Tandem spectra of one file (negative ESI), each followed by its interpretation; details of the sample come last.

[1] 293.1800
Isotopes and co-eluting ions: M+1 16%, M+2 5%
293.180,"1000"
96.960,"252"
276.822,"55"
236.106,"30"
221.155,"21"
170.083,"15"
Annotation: Tentatively Myristyl sulfate, CCCCCCCCCCCCCCOS(=O)(=O)O or a related isomer (C14H30O4S, [M-H]-). Elutes at 5.7 min. Collision energy 30.
Chance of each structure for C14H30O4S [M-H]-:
  sodium-tetradecyl-sulfate, CCCCC(CC)CCC(CC(C)C)OS(=O)(=O)O 30%
  Myristyl sulfate, CCCCCCCCCCCCCCOS(=O)(=O)O 24%
  7-methyltridecyl hydrogen sulfate, CCCCCCC(C)CCCCCCOS(=O)(=O)O 4%
  none of these 42%
Annotated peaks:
  293.180: C14H29O4S- (precursor)
  221.155: C14H21O2-
  96.960: HO4S-

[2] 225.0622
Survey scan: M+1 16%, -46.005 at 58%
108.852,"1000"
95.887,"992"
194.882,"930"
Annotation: Ion formula probably C7H13O8-. Some main peaks are unassigned, so the spectrum may be mixed. Elutes at 5.6 min. Collision energy 30.

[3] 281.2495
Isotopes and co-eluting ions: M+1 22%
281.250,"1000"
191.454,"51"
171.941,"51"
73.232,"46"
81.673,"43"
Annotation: Ion formula probably C18H33O2-. This scan alone may not settle the call. Elutes at 5.6 min. Collision energy 30.

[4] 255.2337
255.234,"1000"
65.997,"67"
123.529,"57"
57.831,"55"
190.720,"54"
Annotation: The ion is C16H31O2-. This scan alone may not settle the call. The spectrum may be mixed. Elutes at 5.7 min. Collision energy 30.

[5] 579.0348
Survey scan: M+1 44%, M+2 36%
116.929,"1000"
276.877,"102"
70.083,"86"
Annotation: Likely inorganic or metal-containing ion. This scan alone may not settle the call. Elutes at 5.7 min. Collision energy 30.

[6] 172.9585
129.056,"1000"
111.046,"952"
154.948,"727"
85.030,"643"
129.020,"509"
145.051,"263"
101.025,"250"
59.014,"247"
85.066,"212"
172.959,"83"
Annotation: Neutral losses: H2O to 154.948. No formula scored well. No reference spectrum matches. The spectrum may be mixed. Elutes at 5.6 min. Collision energy 30.

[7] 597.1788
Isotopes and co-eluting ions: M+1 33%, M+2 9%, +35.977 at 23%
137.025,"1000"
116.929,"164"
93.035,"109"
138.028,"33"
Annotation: Likely formula C34H30O10 ([M-H]-, ion C34H29O10-). Elutes at 5.6 min. Collision energy 30.
Chance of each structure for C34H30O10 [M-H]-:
  Quiquesetinerviusin a, COc1cc(C2Oc3c(OC)cc(C=CCOC(=O)c4ccc(O)cc4)cc3C2COC(=O)c2ccc(O)cc2)ccc1O 48%
  none of these 52%
Annotated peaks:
  137.025: C7H5O3-
  93.035: C6H5O-

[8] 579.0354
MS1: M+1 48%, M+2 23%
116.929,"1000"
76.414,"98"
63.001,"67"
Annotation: Likely inorganic or metal-containing ion. This scan alone may not settle the call. Elutes at 5.6 min. Collision energy 30.

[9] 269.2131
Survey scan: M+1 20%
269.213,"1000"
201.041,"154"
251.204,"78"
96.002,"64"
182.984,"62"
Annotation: Ion formula probably C16H29O3-. Elutes at 5.6 min. Collision energy 30.

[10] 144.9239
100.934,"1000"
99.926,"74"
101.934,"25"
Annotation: Likely inorganic or metal-containing ion. This scan alone may not settle the call. Elutes at 5.7 min. Collision energy 30.

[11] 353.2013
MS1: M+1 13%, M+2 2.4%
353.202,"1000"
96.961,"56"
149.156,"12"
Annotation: Ion formula probably C16H33O6S-. This scan alone may not settle the call. Elutes at 5.7 min. Collision energy 30.
Annotated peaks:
  353.202: C16H33O6S- (precursor)
  96.961: HO4S-

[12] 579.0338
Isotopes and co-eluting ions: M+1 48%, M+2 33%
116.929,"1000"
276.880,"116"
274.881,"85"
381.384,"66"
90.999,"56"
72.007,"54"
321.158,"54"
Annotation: Likely inorganic or metal-containing ion. Elutes at 5.6 min. Collision energy 30.

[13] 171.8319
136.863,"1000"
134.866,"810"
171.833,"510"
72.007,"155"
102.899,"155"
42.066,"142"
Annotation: Likely inorganic or metal-containing ion. This scan alone may not settle the call. Elutes at 5.7 min. Collision energy 30.

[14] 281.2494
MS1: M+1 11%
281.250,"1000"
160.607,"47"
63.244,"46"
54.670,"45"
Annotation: The ion is C18H33O2-. This scan alone may not settle the call. Elutes at 5.6 min. Collision energy 30.

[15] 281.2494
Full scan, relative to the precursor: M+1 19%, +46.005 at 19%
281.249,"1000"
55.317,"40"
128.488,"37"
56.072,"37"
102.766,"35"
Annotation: The ion is C18H33O2-. This scan alone may not settle the call. Elutes at 5.7 min. Collision energy 30.

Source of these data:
Acquired on: Thermo Orbitrap Exploris 120
Strain: isolate DR1
Group: thermophile
Treatment: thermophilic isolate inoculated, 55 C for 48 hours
Material: sterilized milk culture
Method: negative ion mode
Run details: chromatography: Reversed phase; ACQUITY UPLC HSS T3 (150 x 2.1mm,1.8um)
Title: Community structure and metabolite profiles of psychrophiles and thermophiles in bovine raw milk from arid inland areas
